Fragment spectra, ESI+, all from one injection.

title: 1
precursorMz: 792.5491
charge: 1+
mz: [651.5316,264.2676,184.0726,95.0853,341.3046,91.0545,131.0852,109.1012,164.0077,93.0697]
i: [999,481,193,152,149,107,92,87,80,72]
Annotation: The ion is C45H79NO8P+. Likely class: Glycerophospholipids. tR 77.5 min.
Fragment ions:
  m/z 91.0545 C7H7+
  m/z 93.0697 C7H9+
  m/z 95.0853 C7H11+
  m/z 109.1012 C8H13+
  m/z 131.0852 C10H11+
  m/z 184.0726 C5H15NO4P+
  m/z 264.2676 C18H34N+
  m/z 341.3046 C21H41O3+

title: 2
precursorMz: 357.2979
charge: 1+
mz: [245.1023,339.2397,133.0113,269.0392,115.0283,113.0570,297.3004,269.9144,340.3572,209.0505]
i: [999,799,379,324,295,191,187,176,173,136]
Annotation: The ion is C21H41O4+. This scan alone may not settle the call. Some main peaks are unassigned, so the spectrum may be mixed. tR 77.6 min.

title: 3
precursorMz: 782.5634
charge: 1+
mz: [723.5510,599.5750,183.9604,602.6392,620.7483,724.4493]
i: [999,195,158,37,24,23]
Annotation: Tentatively the lipid PC 34:1 (C42H82NO8P, [M+Na]+). This scan alone may not settle the call. tR 77.8 min.

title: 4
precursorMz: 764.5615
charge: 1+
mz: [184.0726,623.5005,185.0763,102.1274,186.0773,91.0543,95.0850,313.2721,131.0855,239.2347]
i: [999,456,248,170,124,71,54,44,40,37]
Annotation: Fragments with one fitting formula: 102.1274 C6H16N+, 95.0850 C7H11+, 91.0543 C7H7+. tR 77.8 min.

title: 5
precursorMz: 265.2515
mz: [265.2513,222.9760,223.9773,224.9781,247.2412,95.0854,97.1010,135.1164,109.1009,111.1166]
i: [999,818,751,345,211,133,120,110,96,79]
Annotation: The ion is C18H33O+. tR 77.8 min.

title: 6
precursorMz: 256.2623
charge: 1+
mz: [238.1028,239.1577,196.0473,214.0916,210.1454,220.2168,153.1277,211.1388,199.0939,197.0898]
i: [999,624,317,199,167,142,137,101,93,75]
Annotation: Tentative composition C16H34NO+. Some main peaks are unassigned, so the spectrum may be mixed. tR 77.9 min.

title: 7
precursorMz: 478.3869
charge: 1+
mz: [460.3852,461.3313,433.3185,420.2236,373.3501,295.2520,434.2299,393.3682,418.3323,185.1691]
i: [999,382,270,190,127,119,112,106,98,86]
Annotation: Tentative composition C29H52NO4+. tR 77.9 min.

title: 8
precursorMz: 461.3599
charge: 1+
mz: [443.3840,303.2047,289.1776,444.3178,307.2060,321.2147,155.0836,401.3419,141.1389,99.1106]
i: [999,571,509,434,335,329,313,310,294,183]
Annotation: Tentative composition C29H49O4+. This scan alone may not settle the call. Some main peaks are unassigned, so the spectrum may be mixed. tR 78.0 min.

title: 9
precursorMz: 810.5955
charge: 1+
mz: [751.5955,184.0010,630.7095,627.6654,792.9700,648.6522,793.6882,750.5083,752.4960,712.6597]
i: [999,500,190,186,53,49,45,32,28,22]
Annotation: Probably PC 38:4, C46H84NO8P, as [M+H]+. tR 78.0 min.
Fragment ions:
  m/z 184.0010 C3H7NO6P+
  m/z 751.5955 C45H84O6P+

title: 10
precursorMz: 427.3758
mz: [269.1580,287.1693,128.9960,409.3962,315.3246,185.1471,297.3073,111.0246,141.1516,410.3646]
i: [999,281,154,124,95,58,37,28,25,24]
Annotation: The ion is C26H51O4+. This scan alone may not settle the call. Some main peaks are unassigned, so the spectrum may be mixed. tR 78.1 min.

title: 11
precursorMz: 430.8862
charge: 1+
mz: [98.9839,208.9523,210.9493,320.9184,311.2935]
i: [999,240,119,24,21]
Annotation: Likely inorganic or metal-containing ion. tR 78.2 min.

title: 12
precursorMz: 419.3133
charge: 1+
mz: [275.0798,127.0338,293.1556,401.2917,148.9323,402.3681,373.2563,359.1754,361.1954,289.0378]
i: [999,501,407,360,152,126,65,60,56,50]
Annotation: The ion is C26H43O4+. This scan alone may not settle the call. Some main peaks are unassigned, so the spectrum may be mixed. tR 78.2 min.

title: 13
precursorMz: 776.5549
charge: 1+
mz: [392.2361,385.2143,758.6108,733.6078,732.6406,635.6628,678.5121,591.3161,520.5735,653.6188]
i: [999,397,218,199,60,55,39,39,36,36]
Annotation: Tentative composition C45H79NO7P+. tR 78.3 min.
Fragment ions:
  m/z 392.2361 C29H30N+

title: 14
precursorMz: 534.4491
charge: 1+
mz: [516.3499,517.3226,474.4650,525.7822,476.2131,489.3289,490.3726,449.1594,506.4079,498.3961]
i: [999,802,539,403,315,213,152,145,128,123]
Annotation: Tentative composition C33H60NO4+. Some main peaks are unassigned, so the spectrum may be mixed. tR 78.3 min.

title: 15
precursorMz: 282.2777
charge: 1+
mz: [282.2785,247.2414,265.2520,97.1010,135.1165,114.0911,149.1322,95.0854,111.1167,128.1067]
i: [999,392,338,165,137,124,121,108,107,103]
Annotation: Tentatively the lipid FA 18:1 amide (C18H35NO, [M+H]+). tR 78.4 min.
Fragment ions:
  m/z 95.0854 C7H11+
  m/z 97.1010 C7H13+
  m/z 111.1167 C8H15+
  m/z 114.0911 C6H12NO+
  m/z 128.1067 C7H14NO+
  m/z 135.1165 C10H15+
  m/z 149.1322 C11H17+
  m/z 247.2414 C18H31+
  m/z 265.2520 C18H33O+
  m/z 282.2785 C18H36NO+ precursor

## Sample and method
Organism: Mus musculus
Instrument: LTQ Orbitrap Velos
Material: brain cortex
Extract: MPLEx chloroform/methanol, lipid phase
Strain: C57BL/6J
Time: 6 days
Treatment: mock (PBS)
Method: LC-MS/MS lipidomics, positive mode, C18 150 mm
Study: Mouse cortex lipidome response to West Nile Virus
